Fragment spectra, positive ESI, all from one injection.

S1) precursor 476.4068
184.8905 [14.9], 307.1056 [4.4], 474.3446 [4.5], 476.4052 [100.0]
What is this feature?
Ion formula C28H55NNaO3+; adduct and structure open. Another ion of the same compound would help confirm this. It comes off at 554 s.

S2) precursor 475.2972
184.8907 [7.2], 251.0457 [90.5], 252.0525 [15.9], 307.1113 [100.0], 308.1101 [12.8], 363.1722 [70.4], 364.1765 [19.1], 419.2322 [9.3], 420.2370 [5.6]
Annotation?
Ion formula C28H44O4P+; adduct and structure open. A better scan would help confirm this. It comes off at 503 s.

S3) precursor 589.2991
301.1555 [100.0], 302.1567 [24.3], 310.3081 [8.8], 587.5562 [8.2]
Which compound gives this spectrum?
Tentatively CCC1=C(C)C(=O)NC1=Cc1[nH]c(Cc2[nH]c(CC3=NC(=O)C(C)=C3CC)c(CCC(=O)O)c2C)c(C)c1CCC(=O)O or a related isomer (C33H40N4O6, [M+H]+). It comes off at 546 s.
Peak formulas, by exact mass: 301.1555 C17H21N2O3+
Chance of each structure for C33H40N4O6 [M+H]+: CCC1=C(C)C(=Cc2[nH]c(Cc3[nH]c(C=C4NC(=O)C(CC)=C4C)c(C)c3CCC(=O)O)c(CCC(=O)O)c2C)NC1=O: 0.25 | CCC1=C(C)C(=Cc2[nH]c(Cc3[nH]c(C=C4NC(=O)C(C)=C4CC)c(C)c3CCC(=O)O)c(CCC(=O)O)c2C)NC1=O: 0.20 | CCC1=C(C)C(=O)N=C1Cc1[nH]c(Cc2[nH]c(CC3=NC(=O)C(C)=C3CC)c(C)c2CCC(=O)O)c(CCC(=O)O)c1C: 0.06 | CCC1=C(C)C(=O)NC1=Cc1[nH]c(Cc2[nH]c(CC3=NC(=O)C(C)=C3CC)c(CCC(=O)O)c2C)c(C)c1CCC(=O)O: 0.04 | other: 0.45

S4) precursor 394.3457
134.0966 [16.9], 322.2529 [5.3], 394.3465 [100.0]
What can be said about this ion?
Tentatively DODPA, CC(C)(C)CC(C)(C)c1ccc(Nc2ccc(C(C)(C)CC(C)(C)C)cc2)cc1 (C28H43N, [M+H]+). Likely class: Benzene and substituted derivatives. It comes off at 596 s.
Peak formulas, by exact mass: 134.0966 C9H12N+ | 322.2529 C23H32N+ (loss of C5H12) | 394.3465 precursor
Chance of each structure for C28H43N [M+H]+: DODPA, CC(C)(C)CC(C)(C)c1ccc(Nc2ccc(C(C)(C)CC(C)(C)C)cc2)cc1: 0.57 | CCCCCC(C)(C)c1ccc(Nc2ccc(C(C)(C)CCCCC)cc2)cc1: 0.04 | other: 0.39

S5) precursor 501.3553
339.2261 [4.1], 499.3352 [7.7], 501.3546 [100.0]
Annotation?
Tentative composition C29H50NaO5+. A better scan would help confirm this. It comes off at 436 s.

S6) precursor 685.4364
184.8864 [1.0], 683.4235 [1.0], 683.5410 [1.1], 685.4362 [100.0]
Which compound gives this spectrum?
Ion formula C42H63NaO4P+; adduct and structure open. Another ion of the same compound would help confirm this. It comes off at 675 s.

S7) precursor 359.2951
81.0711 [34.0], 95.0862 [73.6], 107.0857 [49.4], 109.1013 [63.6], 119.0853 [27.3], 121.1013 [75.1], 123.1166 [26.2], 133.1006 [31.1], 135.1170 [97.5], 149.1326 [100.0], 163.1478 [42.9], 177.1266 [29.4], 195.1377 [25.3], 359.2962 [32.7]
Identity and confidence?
Tentatively Lithocholic acid, CC(CCC(=O)O)C1CCC2C3CCC4CC(O)CCC4(C)C3CCC12C (C24H40O3, [M+H-H2O]+). Likely class: Steroids and steroid derivatives. It comes off at 421 s.
Peak formulas, by exact mass: 95.0862 C7H11+ | 107.0857 C8H11+ | 109.1013 C8H13+ | 119.0853 C9H11+ | 121.1013 C9H13+ | 123.1166 C9H15+ | 133.1006 C10H13+ | 135.1170 C10H15+ | 149.1326 C11H17+ | 163.1478 C12H19+ (loss of C12H20O2) | 195.1377 C12H19O2+ (loss of C12H20) | 359.2962 precursor
Chance of each structure for C24H40O3 [M+H-H2O]+: Lithocholic acid, CC(CCC(=O)O)C1CCC2C3CCC4CC(O)CCC4(C)C3CCC12C: 0.60 | CC(CCC(=O)O)C1CCC2C3CCC4CCCC(O)C4(C)C3CCC12C: 0.04 | 7alpha-Hydroxy-5beta-cholan-24-oic Acid, CC(CCC(=O)O)C1CCC2C3C(O)CC4CCCCC4(C)C3CCC12C: 0.03 | other: 0.33

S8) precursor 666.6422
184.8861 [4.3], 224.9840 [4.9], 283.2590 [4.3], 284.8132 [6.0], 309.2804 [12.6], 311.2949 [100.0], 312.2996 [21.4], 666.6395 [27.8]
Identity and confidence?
Tentative composition C42H84NO4+. It comes off at 550 s.
Peak formulas, by exact mass: 309.2804 C20H37O2+ | 311.2949 C20H39O2+ | 666.6395 precursor
Chance of each structure for C42H84NO4 [M]+: dimethylbis[2-(octadecanoyloxy)ethyl]azanium, CCCCCCCCCCCCCCCCCC(=O)OCC[N+](C)(C)CCOC(=O)CCCCCCCCCCCCCCCCC: 0.30 | other: 0.70

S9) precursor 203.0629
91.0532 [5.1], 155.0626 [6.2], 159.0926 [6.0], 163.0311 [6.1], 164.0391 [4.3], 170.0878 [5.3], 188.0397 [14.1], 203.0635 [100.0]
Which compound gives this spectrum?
Ion formula C11H11N2S+; adduct and structure open. A better scan would help confirm this. It comes off at 727 s.

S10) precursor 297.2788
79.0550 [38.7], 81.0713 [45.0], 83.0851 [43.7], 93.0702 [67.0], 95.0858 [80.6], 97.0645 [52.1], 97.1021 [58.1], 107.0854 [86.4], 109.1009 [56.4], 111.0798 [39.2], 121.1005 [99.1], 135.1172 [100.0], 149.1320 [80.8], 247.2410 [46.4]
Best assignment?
C19H37O2+; most likely C19H36O2 as [M+H]+. No structure assigned. Likely class: Fatty Acyls. It comes off at 491 s.
Peak formulas, by exact mass: 79.0550 C6H7+ | 83.0851 C6H11+ | 93.0702 C7H9+ | 95.0858 C7H11+ | 97.0645 C6H9O+ | 97.1021 C7H13+ | 107.0854 C8H11+ (loss of C11H26O2) | 109.1009 C8H13+ (loss of C11H24O2) | 111.0798 C7H11O+ (loss of C12H26O) | 121.1005 C9H13+ (loss of C10H24O2) | 135.1172 C10H15+ (loss of C9H22O2) | 149.1320 C11H17+ (loss of C8H20O2)

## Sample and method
Sample origin: Acinonyx jubatus
Acquired on: maXis
Material: feces
Time: day 22 of diet change
Health: healthy
Dataset: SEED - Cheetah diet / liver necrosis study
Tags: cheetah, liver, diet, food, fecal
